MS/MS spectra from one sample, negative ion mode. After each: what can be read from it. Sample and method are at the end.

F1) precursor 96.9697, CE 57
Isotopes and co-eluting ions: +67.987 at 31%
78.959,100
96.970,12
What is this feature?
Reads as inorganic or metal-containing ion. RT 8.4 min.

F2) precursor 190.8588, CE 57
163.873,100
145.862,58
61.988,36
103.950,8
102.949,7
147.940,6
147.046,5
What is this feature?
Reads as inorganic or metal-containing ion. The spectrum may be mixed. RT 6.0 min.

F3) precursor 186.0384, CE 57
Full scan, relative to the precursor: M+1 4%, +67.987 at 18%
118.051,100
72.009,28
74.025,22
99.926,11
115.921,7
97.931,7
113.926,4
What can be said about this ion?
Likely threonine, CC(O)C(N)C(=O)O (C4H9NO3, [M-H+HCOONa]-). Another ion of the same compound would help confirm this. RT 8.3 min.
Peak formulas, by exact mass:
72.009 C2H2NO2-
74.025 C2H4NO2- glycinate
118.051 C4H8NO3-

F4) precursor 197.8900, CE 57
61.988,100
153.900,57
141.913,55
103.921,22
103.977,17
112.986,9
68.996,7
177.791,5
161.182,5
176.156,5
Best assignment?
Reads as inorganic or metal-containing ion. RT 6.0 min.

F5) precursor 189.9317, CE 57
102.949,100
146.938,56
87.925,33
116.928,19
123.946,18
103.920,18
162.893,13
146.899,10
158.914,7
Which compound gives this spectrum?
Reads as inorganic or metal-containing ion. RT 7.0 min.

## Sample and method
Species named by the depositors: Eggerthella lenta
Instrument: Thermo Q Exactive HF hybrid Orbitrap
Sample: time point: TP4; chromatography: HILIC; ACQUITY UPLC BEH Amide (150 x 2.1mm,1.7um); material: Bacterial culture supernatant
Study: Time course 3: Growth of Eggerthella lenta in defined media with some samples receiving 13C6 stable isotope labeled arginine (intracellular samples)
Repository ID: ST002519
